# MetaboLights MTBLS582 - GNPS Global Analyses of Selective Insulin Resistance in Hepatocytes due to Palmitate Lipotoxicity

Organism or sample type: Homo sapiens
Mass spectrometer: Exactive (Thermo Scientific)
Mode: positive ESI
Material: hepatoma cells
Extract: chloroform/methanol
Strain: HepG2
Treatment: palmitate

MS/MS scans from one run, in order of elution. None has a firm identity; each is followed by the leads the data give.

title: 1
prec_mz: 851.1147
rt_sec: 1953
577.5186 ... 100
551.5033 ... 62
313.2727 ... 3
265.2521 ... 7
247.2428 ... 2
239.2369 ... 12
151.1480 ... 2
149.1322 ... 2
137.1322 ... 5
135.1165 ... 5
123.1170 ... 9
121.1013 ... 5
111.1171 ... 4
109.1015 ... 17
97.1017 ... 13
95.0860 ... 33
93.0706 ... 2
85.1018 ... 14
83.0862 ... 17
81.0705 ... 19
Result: Small ions: 123.1170 C9H15+, 109.1015 C8H13+, 97.1017 C7H13+, 95.0860 C7H11+, 85.1018 C6H13+, 83.0862 C6H11+, 81.0705 C6H9+. Formula: undetermined. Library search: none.

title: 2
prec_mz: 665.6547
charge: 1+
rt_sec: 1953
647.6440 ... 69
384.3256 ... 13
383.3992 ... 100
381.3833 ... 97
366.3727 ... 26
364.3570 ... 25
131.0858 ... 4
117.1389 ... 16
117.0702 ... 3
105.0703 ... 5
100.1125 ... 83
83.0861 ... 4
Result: C42H85N2O3+; most likely C42H84N2O3 as [M+H]+. No structure assigned.

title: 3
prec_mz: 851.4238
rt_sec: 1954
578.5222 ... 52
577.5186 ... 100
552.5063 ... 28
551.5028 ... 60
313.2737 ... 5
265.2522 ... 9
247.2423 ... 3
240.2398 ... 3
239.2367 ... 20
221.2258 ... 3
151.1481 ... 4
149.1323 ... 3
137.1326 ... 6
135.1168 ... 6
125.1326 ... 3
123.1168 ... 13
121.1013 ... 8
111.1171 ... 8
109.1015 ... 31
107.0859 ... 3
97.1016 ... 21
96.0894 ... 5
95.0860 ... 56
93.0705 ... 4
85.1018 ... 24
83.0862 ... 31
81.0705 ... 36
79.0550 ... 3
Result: Small ions: 137.1326 C10H17+, 135.1168 C10H15+, 123.1168 C9H15+, 121.1013 C9H13+, 111.1171 C8H15+, 109.1015 C8H13+, 97.1016 C7H13+, 95.0860 C7H11+, 85.1018 C6H13+, 83.0862 C6H11+, 81.0705 C6H9+. Formula: undetermined. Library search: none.

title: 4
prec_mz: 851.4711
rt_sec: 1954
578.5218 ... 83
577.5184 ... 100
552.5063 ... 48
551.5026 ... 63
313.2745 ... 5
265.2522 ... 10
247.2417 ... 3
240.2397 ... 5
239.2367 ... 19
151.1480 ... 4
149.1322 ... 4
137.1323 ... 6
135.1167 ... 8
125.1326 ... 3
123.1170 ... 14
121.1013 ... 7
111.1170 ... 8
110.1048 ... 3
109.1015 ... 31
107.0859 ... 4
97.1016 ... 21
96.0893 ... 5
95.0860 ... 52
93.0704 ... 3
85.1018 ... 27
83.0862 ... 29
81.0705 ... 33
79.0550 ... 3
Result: Small ions: 123.1170 C9H15+, 121.1013 C9H13+, 111.1170 C8H15+, 109.1015 C8H13+, 97.1016 C7H13+, 95.0860 C7H11+, 85.1018 C6H13+, 83.0862 C6H11+, 81.0705 C6H9+. Formula: undetermined. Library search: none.

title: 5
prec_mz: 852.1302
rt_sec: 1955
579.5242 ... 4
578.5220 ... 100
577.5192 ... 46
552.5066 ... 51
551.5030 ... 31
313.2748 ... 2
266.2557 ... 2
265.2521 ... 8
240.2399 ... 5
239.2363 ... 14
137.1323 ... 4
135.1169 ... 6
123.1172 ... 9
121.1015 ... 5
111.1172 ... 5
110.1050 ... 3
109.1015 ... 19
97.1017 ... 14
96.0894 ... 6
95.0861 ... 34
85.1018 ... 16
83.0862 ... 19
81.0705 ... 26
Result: Small ions: 135.1169 C10H15+, 123.1172 C9H15+, 121.1015 C9H13+, 111.1172 C8H15+, 109.1015 C8H13+, 97.1017 C7H13+, 95.0861 C7H11+, 85.1018 C6H13+, 83.0862 C6H11+, 81.0705 C6H9+. Formula: undetermined. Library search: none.

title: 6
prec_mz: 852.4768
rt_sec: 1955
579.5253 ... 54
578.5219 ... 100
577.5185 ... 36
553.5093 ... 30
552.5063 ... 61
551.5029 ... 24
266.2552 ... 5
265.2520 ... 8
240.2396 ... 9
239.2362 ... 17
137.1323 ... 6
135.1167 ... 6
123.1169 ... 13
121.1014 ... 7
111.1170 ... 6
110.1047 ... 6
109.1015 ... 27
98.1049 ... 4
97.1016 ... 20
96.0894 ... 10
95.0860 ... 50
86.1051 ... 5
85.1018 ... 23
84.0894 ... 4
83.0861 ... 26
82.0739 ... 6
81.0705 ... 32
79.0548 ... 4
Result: Small ions: 123.1169 C9H15+, 121.1014 C9H13+, 111.1170 C8H15+, 109.1015 C8H13+, 97.1016 C7H13+, 95.0860 C7H11+, 85.1018 C6H13+, 83.0861 C6H11+, 81.0705 C6H9+. Formula: undetermined. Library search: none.

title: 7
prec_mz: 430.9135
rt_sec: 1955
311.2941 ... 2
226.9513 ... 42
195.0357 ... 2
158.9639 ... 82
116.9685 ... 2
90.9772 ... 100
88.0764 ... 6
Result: Likely salt cluster ion: C6H6O12Na7+. (p = 0.84)

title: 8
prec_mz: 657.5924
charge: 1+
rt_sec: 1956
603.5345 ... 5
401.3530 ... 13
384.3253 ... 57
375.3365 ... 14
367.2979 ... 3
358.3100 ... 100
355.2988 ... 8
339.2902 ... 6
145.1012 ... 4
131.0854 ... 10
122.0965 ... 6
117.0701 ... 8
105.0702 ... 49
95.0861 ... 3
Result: Ion formula probably C42H77N2O3+.

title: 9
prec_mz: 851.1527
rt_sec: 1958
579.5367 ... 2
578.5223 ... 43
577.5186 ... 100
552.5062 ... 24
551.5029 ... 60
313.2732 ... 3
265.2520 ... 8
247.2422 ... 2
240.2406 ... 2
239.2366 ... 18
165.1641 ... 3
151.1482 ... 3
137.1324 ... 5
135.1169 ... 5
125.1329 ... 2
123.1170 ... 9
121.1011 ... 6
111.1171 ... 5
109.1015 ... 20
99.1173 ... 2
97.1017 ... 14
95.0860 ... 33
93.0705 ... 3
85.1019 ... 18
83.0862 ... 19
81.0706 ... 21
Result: Small ions: 123.1170 C9H15+, 121.1011 C9H13+, 111.1171 C8H15+, 109.1015 C8H13+, 97.1017 C7H13+, 95.0860 C7H11+, 85.1019 C6H13+, 83.0862 C6H11+, 81.0706 C6H9+. Formula: undetermined. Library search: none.

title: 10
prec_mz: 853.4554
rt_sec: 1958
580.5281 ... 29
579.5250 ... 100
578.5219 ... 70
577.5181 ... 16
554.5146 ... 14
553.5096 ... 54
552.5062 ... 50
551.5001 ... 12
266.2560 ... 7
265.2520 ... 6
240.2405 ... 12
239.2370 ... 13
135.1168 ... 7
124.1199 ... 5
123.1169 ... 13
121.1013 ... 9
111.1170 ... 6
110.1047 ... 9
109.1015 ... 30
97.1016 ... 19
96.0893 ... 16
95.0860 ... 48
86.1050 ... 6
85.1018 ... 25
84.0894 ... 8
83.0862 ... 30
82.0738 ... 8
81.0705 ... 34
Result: Small ions: 123.1169 C9H15+, 121.1013 C9H13+, 111.1170 C8H15+, 109.1015 C8H13+, 97.1016 C7H13+, 95.0860 C7H11+, 85.1018 C6H13+, 83.0862 C6H11+, 81.0705 C6H9+. Formula: undetermined. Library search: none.

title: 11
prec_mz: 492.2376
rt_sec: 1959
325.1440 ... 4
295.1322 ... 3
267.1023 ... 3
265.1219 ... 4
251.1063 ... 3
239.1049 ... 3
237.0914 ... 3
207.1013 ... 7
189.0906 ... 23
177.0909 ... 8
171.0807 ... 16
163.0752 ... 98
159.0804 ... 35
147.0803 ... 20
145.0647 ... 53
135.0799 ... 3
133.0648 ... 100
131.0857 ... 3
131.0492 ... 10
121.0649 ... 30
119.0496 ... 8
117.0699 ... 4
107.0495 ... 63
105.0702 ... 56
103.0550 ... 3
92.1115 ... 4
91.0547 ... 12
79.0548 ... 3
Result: C29H34NO6+; most likely C29H30O6 as [M+NH4]+. No structure assigned. Class: Benzene and substituted derivatives. (p = 0.98).
Ranked candidates for C29H30O6 [M+NH4]+: c1ccc(OCC2CO2)c(Cc2cccc(Cc3ccccc3OCC3CO3)c2OCC2CO2)c1 0.09 | CC(c1ccc(OCC2CO2)cc1)(c1ccc(OCC2CO2)cc1)c1ccc(OCC2CO2)cc1 0.06 | c1cc(OCC2CO2)ccc1Cc1ccc(Cc2ccc(OCC3CO3)cc2)c(OCC2CO2)c1 0.04 | not listed 0.81
Peak assignments: 91.0547: C7H7+ | 105.0702: C8H9+ | 107.0495: C7H7O+ | 117.0699: C9H9+ | 119.0496: C8H7O+ | 121.0649: C8H9O+ | 131.0492: C9H7O+ | 133.0648: C9H9O+ | 145.0647: C10H9O+ | 147.0803: C10H11O+ | 159.0804: C11H11O+ | 163.0752: C10H11O2+ | 171.0807: C12H11O+ | 177.0909: C11H13O2+

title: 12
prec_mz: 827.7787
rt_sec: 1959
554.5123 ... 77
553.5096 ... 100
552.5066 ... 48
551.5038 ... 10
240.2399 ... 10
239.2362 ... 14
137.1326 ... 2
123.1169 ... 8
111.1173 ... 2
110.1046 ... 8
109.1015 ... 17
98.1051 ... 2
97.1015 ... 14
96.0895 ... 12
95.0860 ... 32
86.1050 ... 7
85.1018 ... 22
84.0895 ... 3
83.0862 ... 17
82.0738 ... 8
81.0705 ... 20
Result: Small ions: 123.1169 C9H15+, 109.1015 C8H13+, 97.1015 C7H13+, 95.0860 C7H11+, 85.1018 C6H13+, 83.0862 C6H11+, 81.0705 C6H9+. Formula: undetermined. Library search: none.

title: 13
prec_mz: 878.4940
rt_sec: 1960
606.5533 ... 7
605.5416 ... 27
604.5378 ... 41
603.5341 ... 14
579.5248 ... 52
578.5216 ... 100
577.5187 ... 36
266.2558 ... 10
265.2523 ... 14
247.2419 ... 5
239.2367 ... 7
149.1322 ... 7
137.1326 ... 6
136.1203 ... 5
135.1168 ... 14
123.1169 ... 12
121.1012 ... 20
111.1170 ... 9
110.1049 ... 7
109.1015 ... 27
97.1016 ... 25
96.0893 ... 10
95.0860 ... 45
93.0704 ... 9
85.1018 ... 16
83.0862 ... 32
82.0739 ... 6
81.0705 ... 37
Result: Small ions: 137.1326 C10H17+, 123.1169 C9H15+, 121.1012 C9H13+, 111.1170 C8H15+, 109.1015 C8H13+, 97.1016 C7H13+, 95.0860 C7H11+, 93.0704 C7H9+, 85.1018 C6H13+, 83.0862 C6H11+, 81.0705 C6H9+. Formula: undetermined. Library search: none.

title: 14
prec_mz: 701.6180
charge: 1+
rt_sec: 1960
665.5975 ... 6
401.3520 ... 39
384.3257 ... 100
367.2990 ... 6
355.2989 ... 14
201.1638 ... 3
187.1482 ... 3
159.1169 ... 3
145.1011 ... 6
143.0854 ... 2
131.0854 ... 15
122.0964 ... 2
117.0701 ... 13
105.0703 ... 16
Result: Ion formula probably C44H81N2O4+. Class: Fatty Acyls. (p = 0.67).
Ranked candidates for C44H80N2O4 [M+H]+: CCCCCCC(O)CCCCCCCCCCC(=O)NCc1cccc(CNC(=O)CCCCCCCCCCC(O)CCCCCC)c1 0.42 | not listed 0.58
Peak assignments: 105.0703: C8H9+ | 117.0701: C9H9+ | 131.0854: C10H11+ | 145.1011: C11H13+

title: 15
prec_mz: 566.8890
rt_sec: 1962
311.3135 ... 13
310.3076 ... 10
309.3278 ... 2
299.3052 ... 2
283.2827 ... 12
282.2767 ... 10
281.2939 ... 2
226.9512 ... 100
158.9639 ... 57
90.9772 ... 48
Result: Likely salt cluster ion: C8O8F12Na5+. (p = 0.82)

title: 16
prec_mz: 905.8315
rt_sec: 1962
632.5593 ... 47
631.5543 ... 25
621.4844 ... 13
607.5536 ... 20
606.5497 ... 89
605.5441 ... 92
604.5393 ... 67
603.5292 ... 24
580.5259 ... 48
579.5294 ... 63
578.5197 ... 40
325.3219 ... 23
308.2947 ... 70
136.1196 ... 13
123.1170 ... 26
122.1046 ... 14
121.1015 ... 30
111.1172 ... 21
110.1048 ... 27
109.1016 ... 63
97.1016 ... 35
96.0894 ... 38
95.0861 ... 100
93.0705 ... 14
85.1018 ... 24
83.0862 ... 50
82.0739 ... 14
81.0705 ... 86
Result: Small ions: 123.1170 C9H15+, 121.1015 C9H13+, 111.1172 C8H15+, 109.1016 C8H13+, 97.1016 C7H13+, 95.0861 C7H11+, 93.0705 C7H9+, 85.1018 C6H13+, 83.0862 C6H11+, 81.0705 C6H9+. Formula: undetermined. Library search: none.

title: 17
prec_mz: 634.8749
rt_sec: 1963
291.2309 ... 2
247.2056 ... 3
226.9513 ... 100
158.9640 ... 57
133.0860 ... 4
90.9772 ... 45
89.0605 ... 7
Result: Reads as inorganic or metal-containing ion. (p = 0.80)

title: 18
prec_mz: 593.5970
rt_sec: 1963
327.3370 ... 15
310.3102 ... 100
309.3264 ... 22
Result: Composition C38H77N2O2+; not identified further.

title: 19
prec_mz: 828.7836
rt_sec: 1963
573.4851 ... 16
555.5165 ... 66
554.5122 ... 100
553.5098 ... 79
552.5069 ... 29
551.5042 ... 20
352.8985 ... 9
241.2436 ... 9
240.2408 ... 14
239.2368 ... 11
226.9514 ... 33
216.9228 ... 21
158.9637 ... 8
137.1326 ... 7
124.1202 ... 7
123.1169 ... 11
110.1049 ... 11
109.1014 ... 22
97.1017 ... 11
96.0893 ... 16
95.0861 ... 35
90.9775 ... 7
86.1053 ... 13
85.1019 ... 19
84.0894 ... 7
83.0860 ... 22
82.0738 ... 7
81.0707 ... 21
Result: Small ions: 137.1326 C10H17+, 123.1169 C9H15+, 109.1014 C8H13+, 97.1017 C7H13+, 95.0861 C7H11+, 85.1019 C6H13+, 83.0860 C6H11+, 81.0707 C6H9+. Formula: undetermined. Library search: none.
